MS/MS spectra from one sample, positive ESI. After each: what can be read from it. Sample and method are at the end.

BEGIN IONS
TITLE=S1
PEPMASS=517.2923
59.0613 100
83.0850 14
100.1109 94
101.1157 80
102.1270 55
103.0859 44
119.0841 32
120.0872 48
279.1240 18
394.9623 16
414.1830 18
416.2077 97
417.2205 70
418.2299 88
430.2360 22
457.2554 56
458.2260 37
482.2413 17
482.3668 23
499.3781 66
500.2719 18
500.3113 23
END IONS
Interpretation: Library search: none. No confident formula. Small ions: 103.0859 C4H11N2O+, 102.1270 C6H16N+, 83.0850 C6H11+, 59.0613 C2H7N2+. Elutes at 62 s.

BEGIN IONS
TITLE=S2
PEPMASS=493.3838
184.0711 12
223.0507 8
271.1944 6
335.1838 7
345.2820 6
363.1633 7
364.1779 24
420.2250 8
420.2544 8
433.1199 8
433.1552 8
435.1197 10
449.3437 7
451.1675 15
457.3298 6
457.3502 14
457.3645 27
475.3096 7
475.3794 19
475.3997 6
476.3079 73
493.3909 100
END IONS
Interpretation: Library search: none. No confident formula. Precursor loses 2 H2O to 457.3645. Elutes at 71 s.

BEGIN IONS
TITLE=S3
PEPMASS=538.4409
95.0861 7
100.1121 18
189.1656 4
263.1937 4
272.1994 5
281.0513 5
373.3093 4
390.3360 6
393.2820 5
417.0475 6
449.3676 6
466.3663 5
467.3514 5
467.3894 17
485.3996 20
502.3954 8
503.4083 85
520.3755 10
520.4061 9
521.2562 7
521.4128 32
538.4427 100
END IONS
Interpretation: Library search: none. No confident formula. Small ions: 100.1121 C6H14N+, 95.0861 C7H11+. Elutes at 72 s.

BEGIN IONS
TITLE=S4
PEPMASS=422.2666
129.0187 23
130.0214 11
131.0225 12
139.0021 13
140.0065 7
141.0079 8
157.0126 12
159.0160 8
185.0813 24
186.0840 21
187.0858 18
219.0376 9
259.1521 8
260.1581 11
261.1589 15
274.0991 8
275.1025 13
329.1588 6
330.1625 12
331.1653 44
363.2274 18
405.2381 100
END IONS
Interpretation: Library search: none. Ranked ion formulas (unconfirmed): C22H36N3O5+, score 0.18. Elutes at 91 s.

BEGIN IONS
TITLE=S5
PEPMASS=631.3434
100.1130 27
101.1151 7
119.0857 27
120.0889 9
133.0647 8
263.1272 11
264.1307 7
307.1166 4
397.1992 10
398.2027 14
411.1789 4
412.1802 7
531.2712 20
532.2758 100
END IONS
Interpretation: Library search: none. No confident formula. Small ions: 119.0857 C9H11+, 100.1130 C6H14N+. Elutes at 125 s.

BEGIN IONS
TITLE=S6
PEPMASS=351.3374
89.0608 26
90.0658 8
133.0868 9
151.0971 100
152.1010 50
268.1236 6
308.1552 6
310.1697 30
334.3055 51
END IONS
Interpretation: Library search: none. No confident formula. Small ions: 133.0868 C6H13O3+, 89.0608 C4H9O2+. Elutes at 134 s.

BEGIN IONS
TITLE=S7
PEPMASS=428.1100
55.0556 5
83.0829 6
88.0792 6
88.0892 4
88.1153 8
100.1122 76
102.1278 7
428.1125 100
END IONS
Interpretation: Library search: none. Ranked ion formulas (unconfirmed): C19H23ClNO8+, score 0.13. Small ions: 102.1278 C6H16N+, 100.1122 C6H14N+. Elutes at 206 s.

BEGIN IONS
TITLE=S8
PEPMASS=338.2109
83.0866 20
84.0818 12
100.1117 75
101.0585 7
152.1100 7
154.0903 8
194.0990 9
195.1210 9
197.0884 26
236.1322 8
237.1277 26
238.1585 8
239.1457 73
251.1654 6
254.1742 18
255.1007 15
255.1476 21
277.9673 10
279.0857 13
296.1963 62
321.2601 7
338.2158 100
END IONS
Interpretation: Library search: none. No confident formula. Small ions: 100.1117 C6H14N+, 84.0818 C5H10N+, 83.0866 C6H11+. Elutes at 242 s.

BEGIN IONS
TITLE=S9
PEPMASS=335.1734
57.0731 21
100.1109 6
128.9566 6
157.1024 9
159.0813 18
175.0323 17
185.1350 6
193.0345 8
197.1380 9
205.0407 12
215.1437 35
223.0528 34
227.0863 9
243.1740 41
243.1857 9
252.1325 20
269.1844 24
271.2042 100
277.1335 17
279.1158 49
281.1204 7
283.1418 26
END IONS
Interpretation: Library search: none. No confident formula. Small ions: 157.1024 C12H13+. Elutes at 275 s.

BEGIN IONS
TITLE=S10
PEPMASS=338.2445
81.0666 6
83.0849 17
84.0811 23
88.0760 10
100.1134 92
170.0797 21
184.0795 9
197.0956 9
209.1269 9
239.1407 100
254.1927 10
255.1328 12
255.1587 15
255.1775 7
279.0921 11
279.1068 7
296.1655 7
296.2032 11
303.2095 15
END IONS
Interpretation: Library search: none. No confident formula. Precursor loses H2O + NH3 to 303.2095. Small ions: 88.0760 C4H10NO+, 84.0811 C5H10N+, 83.0849 C6H11+. Elutes at 304 s.

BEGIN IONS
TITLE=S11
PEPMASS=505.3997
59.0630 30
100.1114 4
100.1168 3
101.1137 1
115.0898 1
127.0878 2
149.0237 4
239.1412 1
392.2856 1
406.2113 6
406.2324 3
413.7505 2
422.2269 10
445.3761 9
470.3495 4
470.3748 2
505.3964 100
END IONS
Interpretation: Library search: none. No confident formula. Small ions: 127.0878 C6H11N2O+, 100.1114 C6H14N+. Elutes at 332 s.

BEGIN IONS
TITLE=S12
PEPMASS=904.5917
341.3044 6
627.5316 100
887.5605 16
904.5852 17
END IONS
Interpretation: Ion formula probably C47H87NO13P+. Another ion of the same compound would help confirm this. Elutes at 353 s.

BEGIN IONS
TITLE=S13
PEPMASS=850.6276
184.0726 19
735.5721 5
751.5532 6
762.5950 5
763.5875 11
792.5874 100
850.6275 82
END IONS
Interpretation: Ion formula probably C49H89NO8P+. Elutes at 397 s.
Peak formulas, by exact mass: m/z 850.6275 precursor; m/z 792.5874 C46H83NO7P+; m/z 735.5721 C44H80O6P+; m/z 184.0726 C5H15NO4P+

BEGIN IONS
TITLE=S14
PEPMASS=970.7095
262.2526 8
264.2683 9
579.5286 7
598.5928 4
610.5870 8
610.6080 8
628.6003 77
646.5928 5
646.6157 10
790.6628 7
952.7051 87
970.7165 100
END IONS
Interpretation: A weak lead: Hex2Cer 42:3;O2, C54H99NO13, [M+H]+. (p = 0.58). Elutes at 435 s.
Peak formulas, by exact mass: m/z 970.7165 precursor; m/z 952.7051 C54H98NO12+; m/z 646.6157 C42H80NO3+; m/z 598.5928 C41H76NO+; m/z 264.2683 C18H34N+; m/z 262.2526 C18H32N+

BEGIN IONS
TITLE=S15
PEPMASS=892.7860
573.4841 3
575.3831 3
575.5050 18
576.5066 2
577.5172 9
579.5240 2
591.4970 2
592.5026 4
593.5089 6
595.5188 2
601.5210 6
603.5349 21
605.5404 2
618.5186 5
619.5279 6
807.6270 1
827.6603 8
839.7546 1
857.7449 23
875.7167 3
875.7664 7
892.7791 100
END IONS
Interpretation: Ion formula probably C55H104NO7+. What was isolated is the M+2 isotope of that ion. (p = 0.82). Elutes at 568 s.

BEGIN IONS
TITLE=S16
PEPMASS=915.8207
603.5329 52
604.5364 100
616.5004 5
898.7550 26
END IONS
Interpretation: Ion formula probably C58H108NO6+. What was isolated is the M+1 isotope of that ion. Elutes at 598 s.

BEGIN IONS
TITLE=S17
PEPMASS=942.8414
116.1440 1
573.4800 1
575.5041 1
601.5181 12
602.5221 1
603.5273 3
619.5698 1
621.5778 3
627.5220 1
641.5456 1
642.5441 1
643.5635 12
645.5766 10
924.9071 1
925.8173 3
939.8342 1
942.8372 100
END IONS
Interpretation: Ion formula probably C60H110NO6+. Elutes at 649 s.

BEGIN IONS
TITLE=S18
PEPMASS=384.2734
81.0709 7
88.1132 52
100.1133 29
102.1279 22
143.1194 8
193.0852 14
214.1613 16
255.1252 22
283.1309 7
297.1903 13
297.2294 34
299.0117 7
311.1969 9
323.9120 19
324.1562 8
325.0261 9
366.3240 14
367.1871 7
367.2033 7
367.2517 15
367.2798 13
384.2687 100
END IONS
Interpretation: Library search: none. Ranked ion formulas (unconfirmed): C21H38NO5+, score 0.18. Small ions: 102.1279 C6H16N+, 100.1133 C6H14N+, 88.1132 C5H14N+, 81.0709 C6H9+. Elutes at 702 s.

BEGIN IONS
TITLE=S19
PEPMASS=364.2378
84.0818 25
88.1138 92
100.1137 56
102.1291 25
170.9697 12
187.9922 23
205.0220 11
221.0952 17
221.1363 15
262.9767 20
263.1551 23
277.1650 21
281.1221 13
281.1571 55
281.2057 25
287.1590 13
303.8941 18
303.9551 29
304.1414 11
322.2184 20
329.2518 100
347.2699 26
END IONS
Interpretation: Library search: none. No confident formula. Small ions: 84.0818 C5H10N+. Elutes at 747 s.

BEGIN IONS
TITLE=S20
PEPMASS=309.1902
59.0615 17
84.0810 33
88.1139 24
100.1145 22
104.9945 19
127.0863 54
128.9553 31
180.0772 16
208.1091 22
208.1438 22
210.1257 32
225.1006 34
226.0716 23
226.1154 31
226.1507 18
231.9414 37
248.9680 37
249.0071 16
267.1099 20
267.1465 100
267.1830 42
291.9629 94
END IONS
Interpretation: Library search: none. No confident formula. Small ions: 84.0810 C5H10N+, 59.0615 C2H7N2+. Elutes at 762 s.

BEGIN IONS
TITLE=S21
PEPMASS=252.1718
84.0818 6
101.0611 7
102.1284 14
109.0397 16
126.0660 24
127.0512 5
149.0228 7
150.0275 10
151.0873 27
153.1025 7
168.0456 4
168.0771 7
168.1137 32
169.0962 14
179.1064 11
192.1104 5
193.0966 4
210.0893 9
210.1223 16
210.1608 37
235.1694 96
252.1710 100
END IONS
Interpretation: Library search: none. No confident formula. Small ions: 126.0660 C5H8N3O+, 109.0397 C5H5N2O+, 102.1284 C6H16N+, 84.0818 C5H10N+. Elutes at 772 s.

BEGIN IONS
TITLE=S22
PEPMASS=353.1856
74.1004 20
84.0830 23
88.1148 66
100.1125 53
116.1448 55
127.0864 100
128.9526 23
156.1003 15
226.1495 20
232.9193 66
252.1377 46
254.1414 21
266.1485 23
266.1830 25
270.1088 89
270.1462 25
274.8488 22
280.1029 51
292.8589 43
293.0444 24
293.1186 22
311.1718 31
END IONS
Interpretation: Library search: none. No confident formula. Small ions: 100.1125 C6H14N+. Elutes at 782 s.

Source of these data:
Organism or sample type: Homo sapiens
Material: plasma
Treatment: peak exercise
Clinical group: scleroderma, high risk, borderline pulmonary pressures
Method: reversed-phase LC-MS, positive mode, QTOF
Study: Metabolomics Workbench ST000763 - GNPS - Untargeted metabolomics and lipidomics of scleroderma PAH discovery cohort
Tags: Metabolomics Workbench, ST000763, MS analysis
